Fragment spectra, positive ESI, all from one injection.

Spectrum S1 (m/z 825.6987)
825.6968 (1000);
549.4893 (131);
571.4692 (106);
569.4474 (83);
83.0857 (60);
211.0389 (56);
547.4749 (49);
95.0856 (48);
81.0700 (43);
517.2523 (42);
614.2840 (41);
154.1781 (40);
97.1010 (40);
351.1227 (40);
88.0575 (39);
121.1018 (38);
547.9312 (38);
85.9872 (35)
C53H93O6+; most likely C53H92O6 as [M+H]+. No structure assigned. Class: Glycerolipids. Confidence 0.74. Observed at 783 s.
Annotated peaks: m/z 81.0700 C6H9+; m/z 83.0857 C6H11+; m/z 95.0856 C7H11+; m/z 97.1010 C7H13+; m/z 121.1018 C9H13+; m/z 211.0389 C13H7O3+; m/z 547.4749 C35H63O4+; m/z 549.4893 C35H65O4+; m/z 825.6968 C53H93O6+ precursor

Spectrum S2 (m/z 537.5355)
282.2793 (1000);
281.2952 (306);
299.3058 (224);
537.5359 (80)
Likely N-[2-(hexadecanoylamino)ethyl]hexadecanamide, CCCCCCCCCCCCCCCC(=O)NCCNC(=O)CCCCCCCCCCCCCCC or a close isomer (C34H68N2O2, [M+H]+). Class: Fatty Acyls. Confidence 0.73. Observed at 787 s.
Chance of each structure for C34H68N2O2 [M+H]+: 0.73 N-[2-(hexadecanoylamino)ethyl]hexadecanamide, CCCCCCCCCCCCCCCC(=O)NCCNC(=O)CCCCCCCCCCCCCCC; 0.04 2-hexyl-N-[2-(2-hexyldecanoylamino)ethyl]decanamide, CCCCCCCCC(CCCCCC)C(=O)NCCNC(=O)C(CCCCCC)CCCCCCCC; 0.23 not listed
Annotated peaks: m/z 281.2952 C18H37N2+; m/z 282.2793 C18H36NO+; m/z 299.3058 C18H39N2O+; m/z 537.5359 C34H69N2O2+ precursor

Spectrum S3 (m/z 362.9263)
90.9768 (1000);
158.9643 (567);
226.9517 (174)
Probably not a sample metabolite as such: salt cluster ion, C5H5O10Na6+. Confidence 0.94. Observed at 798 s.

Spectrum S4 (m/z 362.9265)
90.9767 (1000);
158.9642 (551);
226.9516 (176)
Likely inorganic or metal-containing ion. Confidence 0.80. Observed at 804 s.

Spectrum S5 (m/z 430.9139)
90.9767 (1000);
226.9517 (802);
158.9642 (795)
Probably not a sample metabolite as such: salt cluster ion, C6H6O12Na7+. Confidence 0.84. Observed at 805 s.

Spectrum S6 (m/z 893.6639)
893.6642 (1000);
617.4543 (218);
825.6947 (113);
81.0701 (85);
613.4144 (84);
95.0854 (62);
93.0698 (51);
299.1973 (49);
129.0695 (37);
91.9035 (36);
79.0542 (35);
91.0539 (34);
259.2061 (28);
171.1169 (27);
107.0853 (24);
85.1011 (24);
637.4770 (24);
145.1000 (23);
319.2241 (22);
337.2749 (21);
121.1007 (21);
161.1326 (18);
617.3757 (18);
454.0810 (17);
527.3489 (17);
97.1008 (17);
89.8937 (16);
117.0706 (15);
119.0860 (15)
Best ion formula, uncertain: C57H90NaO6+. Observed at 806 s.
Annotated peaks: m/z 79.0542 C6H7+; m/z 81.0701 C6H9+; m/z 85.1011 C6H13+; m/z 91.0539 C7H7+; m/z 93.0698 C7H9+; m/z 95.0854 C7H11+; m/z 97.1008 C7H13+; m/z 107.0853 C8H11+; m/z 117.0706 C9H9+; m/z 119.0860 C9H11+; m/z 121.1007 C9H13+; m/z 129.0695 C10H9+; m/z 161.1326 C12H17+; m/z 171.1169 C13H15+; m/z 259.2061 C18H27O+; m/z 299.1973 C18H28NaO2+; m/z 319.2241 C18H32NaO3+; m/z 337.2749 C21H37O3+; m/z 527.3489 C34H48NaO3+; m/z 893.6642 C57H90NaO6+ precursor

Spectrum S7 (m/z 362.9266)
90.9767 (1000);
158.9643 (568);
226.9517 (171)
Probably not a sample metabolite as such: salt cluster ion, C5H5O10Na6+. Confidence 0.94. Observed at 810 s.

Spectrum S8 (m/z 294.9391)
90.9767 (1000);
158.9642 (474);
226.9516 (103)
Likely inorganic or metal-containing ion. Confidence 0.80. Observed at 810 s.

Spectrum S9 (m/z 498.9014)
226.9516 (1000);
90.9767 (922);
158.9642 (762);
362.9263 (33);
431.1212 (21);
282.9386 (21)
Probably not a sample metabolite as such: salt cluster ion, C7H3O10F6Na6+. Confidence 0.96. Observed at 813 s.

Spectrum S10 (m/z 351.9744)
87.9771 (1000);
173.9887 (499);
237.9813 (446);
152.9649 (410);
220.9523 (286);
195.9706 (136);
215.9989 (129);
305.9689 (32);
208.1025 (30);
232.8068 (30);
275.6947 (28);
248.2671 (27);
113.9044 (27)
Likely inorganic or metal-containing ion. Confidence 0.80. Observed at 814 s.

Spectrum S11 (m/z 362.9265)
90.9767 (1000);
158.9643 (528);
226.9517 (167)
Probably not a sample metabolite as such: salt cluster ion, C5H5O10Na6+. Confidence 0.94. Observed at 815 s.

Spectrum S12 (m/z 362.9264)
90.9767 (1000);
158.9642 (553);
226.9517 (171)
Probably not a sample metabolite as such: salt cluster ion, C5H5O10Na6+. Confidence 0.94. Observed at 820 s.

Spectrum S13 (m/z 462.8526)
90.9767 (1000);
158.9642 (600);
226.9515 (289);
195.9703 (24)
Probably not a sample metabolite as such: salt cluster ion, C4H8O10Cl2Na6K+. Confidence 0.87. Observed at 822 s.

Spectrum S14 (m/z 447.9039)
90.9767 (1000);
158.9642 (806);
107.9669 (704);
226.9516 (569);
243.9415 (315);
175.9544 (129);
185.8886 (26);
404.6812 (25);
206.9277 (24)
Likely inorganic or metal-containing ion. Confidence 0.80. Observed at 822 s.

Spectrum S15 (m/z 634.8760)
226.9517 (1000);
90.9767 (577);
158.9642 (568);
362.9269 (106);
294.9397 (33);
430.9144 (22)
Likely inorganic or metal-containing ion. Confidence 0.80. Observed at 823 s.

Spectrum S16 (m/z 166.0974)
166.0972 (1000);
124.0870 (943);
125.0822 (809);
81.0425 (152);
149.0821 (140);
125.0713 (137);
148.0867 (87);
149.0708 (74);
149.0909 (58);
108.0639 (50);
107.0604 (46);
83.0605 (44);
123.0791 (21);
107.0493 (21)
C8H12N3O+; most likely C8H11N3O as [M+H]+. No structure assigned. Observed at 823 s.

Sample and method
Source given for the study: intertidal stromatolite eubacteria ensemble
Acquired on: Q Exactive
Preparation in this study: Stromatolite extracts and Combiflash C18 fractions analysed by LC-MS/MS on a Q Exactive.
Setting: intertidal pool
Data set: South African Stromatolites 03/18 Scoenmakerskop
